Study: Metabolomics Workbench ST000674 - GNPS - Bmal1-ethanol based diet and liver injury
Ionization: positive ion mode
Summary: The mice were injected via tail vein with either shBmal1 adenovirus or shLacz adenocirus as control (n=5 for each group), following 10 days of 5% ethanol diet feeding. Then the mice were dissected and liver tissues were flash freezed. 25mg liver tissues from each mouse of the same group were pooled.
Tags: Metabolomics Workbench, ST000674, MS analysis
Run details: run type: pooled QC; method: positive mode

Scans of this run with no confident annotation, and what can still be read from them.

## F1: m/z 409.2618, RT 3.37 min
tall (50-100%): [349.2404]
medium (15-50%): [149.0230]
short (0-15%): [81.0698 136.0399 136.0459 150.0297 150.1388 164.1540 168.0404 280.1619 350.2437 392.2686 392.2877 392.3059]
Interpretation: Losses from the precursor: C2H4O2 to 349.2404. Fragments with one fitting formula: 150.0297 C6H4N3O2+.

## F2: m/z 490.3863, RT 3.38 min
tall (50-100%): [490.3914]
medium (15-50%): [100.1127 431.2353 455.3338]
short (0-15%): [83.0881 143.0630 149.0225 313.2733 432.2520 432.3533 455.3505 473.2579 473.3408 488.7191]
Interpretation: C30H52NO4+; most likely C30H51NO4 as [M+H]+. No structure assigned. This scan alone may not settle the call.
Annotated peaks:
  490.3914 C30H52NO4+ precursor
  455.3505 C30H47O3+ (H2O + NH3 lost)
  313.2733 C19H37O3+ (C11H15NO lost)
  149.0225 C8H5O3+
  100.1127 C6H14N+

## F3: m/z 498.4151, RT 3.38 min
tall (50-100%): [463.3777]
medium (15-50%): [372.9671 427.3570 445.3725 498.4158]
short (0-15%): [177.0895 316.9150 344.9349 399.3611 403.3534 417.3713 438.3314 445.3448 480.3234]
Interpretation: Losses from the precursor: H2O + NH3 to 463.3777.

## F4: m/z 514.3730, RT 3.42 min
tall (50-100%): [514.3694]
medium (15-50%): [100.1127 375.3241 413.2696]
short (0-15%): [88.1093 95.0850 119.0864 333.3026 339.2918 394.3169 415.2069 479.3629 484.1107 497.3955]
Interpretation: Fragments with one fitting formula: 119.0864 C9H11+, 100.1127 C6H14N+, 95.0850 C7H11+.

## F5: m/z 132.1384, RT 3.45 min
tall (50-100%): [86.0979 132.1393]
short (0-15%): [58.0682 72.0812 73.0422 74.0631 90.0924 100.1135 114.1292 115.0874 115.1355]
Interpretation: Ion formula probably C7H18NO+. The call may need more than this one scan.

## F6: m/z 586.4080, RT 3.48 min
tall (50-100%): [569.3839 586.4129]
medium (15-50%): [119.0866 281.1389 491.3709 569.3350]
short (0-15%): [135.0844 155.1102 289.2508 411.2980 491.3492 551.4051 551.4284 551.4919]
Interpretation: Losses from the precursor: NH3 to 569.3839. Fragments with one fitting formula: 119.0866 C9H11+.

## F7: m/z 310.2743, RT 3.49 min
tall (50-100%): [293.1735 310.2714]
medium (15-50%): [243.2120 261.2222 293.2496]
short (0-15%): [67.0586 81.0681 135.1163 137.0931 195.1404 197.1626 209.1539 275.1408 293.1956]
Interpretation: Losses from the precursor: NH3 to 293.2496.

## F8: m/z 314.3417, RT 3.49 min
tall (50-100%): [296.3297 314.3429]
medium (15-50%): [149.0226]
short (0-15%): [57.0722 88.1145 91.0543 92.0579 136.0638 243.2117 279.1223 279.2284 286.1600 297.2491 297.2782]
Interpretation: Ion formula probably C20H44NO+.

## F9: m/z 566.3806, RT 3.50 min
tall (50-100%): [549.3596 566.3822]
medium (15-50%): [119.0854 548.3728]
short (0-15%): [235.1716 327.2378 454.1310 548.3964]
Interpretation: Losses from the precursor: H2O to 548.3728. Candidate ion formulas, none certain: C28H57NO8P+ (80% of fragment height). Top candidate: [M+H]+ of C28H56NO8P. Assuming C28H57NO8P+: main product ions: 549.3596 C28H54O8P+, 548.3728 C28H55NO7P+, 119.0854 C9H11+.

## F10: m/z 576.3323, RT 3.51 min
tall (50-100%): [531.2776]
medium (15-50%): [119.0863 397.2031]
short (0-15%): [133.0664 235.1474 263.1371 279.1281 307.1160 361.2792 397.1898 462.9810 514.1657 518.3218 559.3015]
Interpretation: Losses from the precursor: C2H7N to 531.2776. Fragments with one fitting formula: 119.0863 C9H11+.

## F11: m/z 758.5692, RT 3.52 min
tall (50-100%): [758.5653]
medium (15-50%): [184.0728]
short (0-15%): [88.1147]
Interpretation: C42H81NO8P+; most likely C42H80NO8P as [M+H]+. No structure assigned. This scan alone may not settle the call.
Annotated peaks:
  758.5653 C42H81NO8P+ precursor
  184.0728 C5H15NO4P+

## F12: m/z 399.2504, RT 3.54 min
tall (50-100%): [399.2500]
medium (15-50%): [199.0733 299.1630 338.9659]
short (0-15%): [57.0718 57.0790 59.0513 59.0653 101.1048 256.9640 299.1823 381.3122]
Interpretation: Tentatively Tri(butoxyethyl)phosphate, CCCCOCCOP(=O)(OCCOCCCC)OCCOCCCC (C18H39O7P, [M+H]+).

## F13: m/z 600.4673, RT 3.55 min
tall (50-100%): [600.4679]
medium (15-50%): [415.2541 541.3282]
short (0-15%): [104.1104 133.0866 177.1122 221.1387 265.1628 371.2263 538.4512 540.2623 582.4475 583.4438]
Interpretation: [M+NH4]+ of C30H62O10; a weak lead is Polidocanol, CCCCCCCCCCCCOCCOCCOCCOCCOCCOCCOCCOCCOCCO or something close to it. Likely class: Organooxygen compounds. This scan alone may not settle the call.
Possible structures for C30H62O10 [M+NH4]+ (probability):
  Polidocanol, CCCCCCCCCCCCOCCOCCOCCOCCOCCOCCOCCOCCOCCO, p=62%
  CCCCCCOCCOCCOCCOCCOCCOCCOCCOCCOCCOCCCCCC, p=3%
  other, p=35%
Annotated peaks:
  600.4679 C30H66NO10+ precursor
  583.4438 C30H63O10+ (NH3 lost)
  415.2541 C18H39O10+ (C12H27N lost)
  371.2263 C16H35O9+
  221.1387 C10H21O5+
  177.1122 C8H17O4+
  133.0866 C6H13O3+

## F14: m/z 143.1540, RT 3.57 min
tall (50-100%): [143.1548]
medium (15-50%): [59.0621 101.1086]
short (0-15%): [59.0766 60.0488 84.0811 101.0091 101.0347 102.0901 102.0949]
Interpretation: C8H19N2+; most likely C8H18N2 as [M+H]+. No structure assigned. Likely class: Organonitrogen compounds.
Possible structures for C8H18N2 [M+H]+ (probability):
  N,N'-di(propan-2-yl)ethene-1,2-diamine, CC(C)NC=CNC(C)C, p=6%
  N,N'-di(propan-2-yl)ethanimidamide, CC(=NC(C)C)NC(C)C, p=6%
  other, p=88%
Annotated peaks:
  143.1548 C8H19N2+ precursor
  101.1086 C5H13N2+ (C3H6 lost)
  84.0811 C5H10N+ (C3H9N lost)

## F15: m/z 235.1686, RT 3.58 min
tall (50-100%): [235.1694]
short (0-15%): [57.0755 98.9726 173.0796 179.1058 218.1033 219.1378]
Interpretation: Ion formula C15H23O2+; adduct and structure open. This scan alone may not settle the call.

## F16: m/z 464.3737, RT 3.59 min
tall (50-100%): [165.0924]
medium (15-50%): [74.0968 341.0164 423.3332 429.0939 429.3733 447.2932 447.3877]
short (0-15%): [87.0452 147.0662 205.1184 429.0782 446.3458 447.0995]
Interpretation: Reads as siloxane background ion. This scan alone may not settle the call.

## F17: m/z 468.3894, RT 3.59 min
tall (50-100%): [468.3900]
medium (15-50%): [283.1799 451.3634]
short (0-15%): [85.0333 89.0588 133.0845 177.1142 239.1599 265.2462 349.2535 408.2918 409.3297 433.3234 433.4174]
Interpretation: Ion formula probably C24H54NO7+. This scan alone may not settle the call.

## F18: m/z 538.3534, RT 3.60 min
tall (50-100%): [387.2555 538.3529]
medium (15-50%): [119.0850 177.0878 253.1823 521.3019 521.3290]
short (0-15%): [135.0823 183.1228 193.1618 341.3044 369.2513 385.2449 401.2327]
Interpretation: Losses from the precursor: NH3 to 521.3290.

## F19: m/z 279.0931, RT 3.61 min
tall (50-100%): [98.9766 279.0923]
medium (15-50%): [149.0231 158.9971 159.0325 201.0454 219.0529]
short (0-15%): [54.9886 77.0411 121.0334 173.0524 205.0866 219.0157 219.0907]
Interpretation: Ion formula C18H16OP+; adduct and structure open. Much of the strong signal is not assigned to this ion.

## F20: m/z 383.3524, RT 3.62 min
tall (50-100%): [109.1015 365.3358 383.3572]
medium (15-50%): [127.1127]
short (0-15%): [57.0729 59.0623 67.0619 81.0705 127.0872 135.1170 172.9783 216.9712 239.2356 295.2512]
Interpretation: Ion formula C24H47O3+; adduct and structure open.

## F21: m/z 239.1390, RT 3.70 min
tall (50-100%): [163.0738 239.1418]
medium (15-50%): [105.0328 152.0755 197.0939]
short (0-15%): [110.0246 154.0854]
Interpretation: Losses from the precursor: C3H6 to 197.0939. Fragments with one fitting formula: 110.0246 C5H4NO2+.

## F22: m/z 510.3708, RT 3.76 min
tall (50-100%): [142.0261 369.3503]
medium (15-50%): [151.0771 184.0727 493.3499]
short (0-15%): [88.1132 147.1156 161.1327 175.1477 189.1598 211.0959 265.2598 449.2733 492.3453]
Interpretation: Fragments with one fitting formula: 161.1327 C12H17+, 88.1132 C5H14N+.

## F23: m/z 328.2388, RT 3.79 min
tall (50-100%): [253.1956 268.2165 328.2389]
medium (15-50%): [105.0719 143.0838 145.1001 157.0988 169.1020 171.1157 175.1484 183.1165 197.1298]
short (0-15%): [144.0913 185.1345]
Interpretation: Fragments with one fitting formula: 169.1020 C13H13+.

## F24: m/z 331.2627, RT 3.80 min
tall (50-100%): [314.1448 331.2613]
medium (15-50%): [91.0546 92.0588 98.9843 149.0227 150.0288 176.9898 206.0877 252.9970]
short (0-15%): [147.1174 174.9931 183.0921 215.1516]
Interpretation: Ion formula probably C22H35O2+. Another ion of the same compound would help confirm this.

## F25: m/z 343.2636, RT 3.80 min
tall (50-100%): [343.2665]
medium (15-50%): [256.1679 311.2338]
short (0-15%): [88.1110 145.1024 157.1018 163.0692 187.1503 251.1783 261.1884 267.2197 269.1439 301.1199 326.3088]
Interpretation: Ion formula probably C23H35O2+. The call may need more than this one scan.

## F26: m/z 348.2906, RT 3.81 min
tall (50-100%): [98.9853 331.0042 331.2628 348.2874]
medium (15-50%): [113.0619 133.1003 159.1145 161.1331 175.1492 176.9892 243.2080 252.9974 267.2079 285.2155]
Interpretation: Fragments with one fitting formula: 161.1331 C12H17+.

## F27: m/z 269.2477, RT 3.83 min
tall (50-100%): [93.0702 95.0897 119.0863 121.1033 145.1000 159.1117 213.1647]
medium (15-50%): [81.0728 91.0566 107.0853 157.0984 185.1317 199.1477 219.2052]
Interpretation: Ion formula probably C17H33O2+. This scan alone may not settle the call.

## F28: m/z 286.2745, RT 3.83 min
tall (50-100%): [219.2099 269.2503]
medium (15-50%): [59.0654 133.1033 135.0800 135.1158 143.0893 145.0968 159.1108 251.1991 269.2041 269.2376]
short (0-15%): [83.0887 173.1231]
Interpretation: Losses from the precursor: NH3 to 269.2503.

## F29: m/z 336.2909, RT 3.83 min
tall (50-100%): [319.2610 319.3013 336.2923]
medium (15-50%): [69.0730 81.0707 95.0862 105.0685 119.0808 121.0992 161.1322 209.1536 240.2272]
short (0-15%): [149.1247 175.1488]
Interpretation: Ion formula probably C21H38NO2+. This scan alone may not settle the call.
